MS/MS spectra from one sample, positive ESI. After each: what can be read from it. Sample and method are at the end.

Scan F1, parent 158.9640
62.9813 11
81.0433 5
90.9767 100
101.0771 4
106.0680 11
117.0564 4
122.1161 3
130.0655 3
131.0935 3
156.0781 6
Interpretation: Likely inorganic or metal-containing ion. RT = 16.0 min

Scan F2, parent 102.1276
46.0653 8 C2H8N+ (loss of C4H8)
58.0653 44 C3H8N+ (loss of C3H8)
59.0604 8
59.0685 2
72.0803 7 C4H10N+ (loss of C2H6)
74.0965 16 C4H12N+ (loss of C2H4)
102.1277 100 C6H16N+ (precursor)
Interpretation: Likely Triethylamine, CCN(CC)CC (C6H15N, [M+H]+). Class: Organonitrogen compounds. RT = 15.6 min.
Chance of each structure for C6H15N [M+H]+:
- Triethylamine, CCN(CC)CC: 0.82
- something else: 0.18

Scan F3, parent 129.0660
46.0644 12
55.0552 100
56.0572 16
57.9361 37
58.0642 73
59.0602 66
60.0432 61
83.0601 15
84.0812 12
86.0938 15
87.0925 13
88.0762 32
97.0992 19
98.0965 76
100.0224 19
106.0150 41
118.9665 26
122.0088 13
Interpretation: Ion formula probably C5H9N2O2+. RT = 15.0 min

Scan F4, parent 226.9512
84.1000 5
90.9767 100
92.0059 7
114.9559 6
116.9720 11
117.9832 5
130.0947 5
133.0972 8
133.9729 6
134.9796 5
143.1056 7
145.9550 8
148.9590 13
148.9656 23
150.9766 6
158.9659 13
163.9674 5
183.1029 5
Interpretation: Likely inorganic or metal-containing ion. RT = 15.8 min

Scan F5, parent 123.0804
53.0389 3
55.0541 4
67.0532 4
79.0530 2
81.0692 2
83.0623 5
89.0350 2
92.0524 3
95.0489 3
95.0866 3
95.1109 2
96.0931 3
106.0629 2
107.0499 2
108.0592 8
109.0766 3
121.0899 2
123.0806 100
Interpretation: Precursor loses CO to 95.0866, C2H4 to 95.0489, C2H2O to 81.0692. Low-mass fragments fit 109.0766 C6H9N2+, 107.0499 C7H7O+, 81.0692 C6H9+, 55.0541 C4H7+, 53.0389 C4H5+. No formula scored well. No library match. RT = 16.0 min

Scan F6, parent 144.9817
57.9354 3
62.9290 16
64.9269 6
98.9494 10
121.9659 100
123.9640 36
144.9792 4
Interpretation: Likely inorganic or metal-containing ion. RT = 15.3 min

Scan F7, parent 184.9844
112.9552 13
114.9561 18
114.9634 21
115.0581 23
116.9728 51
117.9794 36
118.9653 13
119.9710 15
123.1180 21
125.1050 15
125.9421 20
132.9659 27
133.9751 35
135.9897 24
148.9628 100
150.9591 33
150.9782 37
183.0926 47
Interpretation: Ion formula probably C3H6O7P+. Some main peaks are unassigned, so the spectrum may be mixed. RT = 15.4 min

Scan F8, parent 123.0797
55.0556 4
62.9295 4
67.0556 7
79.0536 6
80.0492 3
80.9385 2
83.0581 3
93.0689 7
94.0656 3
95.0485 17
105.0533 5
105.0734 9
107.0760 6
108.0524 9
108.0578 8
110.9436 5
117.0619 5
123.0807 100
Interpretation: Ion formula probably C8H11O+. RT = 15.6 min

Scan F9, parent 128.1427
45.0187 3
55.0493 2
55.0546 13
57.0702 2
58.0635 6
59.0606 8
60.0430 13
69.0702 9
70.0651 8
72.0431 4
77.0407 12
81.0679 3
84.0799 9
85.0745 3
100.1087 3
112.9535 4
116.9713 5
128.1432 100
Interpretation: Ion formula C8H18N+; adduct and structure open. This scan alone may not settle the call. RT = 15.7 min

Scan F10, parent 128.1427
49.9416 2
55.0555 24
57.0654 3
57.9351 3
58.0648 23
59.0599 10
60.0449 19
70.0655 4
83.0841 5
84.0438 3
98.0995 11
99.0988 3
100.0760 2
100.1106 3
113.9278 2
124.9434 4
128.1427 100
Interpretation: Ion formula C8H18N+; adduct and structure open. This scan alone may not settle the call. RT = 15.1 min

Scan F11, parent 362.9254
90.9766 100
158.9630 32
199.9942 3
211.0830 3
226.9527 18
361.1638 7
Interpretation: Likely inorganic or metal-containing ion. RT = 16.0 min

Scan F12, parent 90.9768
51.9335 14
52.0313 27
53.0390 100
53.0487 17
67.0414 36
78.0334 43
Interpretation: No formula scored well. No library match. RT = 16.0 min

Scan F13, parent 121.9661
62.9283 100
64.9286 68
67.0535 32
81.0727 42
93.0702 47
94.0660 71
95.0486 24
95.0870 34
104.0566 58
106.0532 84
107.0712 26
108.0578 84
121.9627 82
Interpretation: No formula scored well. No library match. RT = 15.4 min

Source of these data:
Species: Dictyotales
MS platform: UHPLC-ESI-MS qTof
Preparation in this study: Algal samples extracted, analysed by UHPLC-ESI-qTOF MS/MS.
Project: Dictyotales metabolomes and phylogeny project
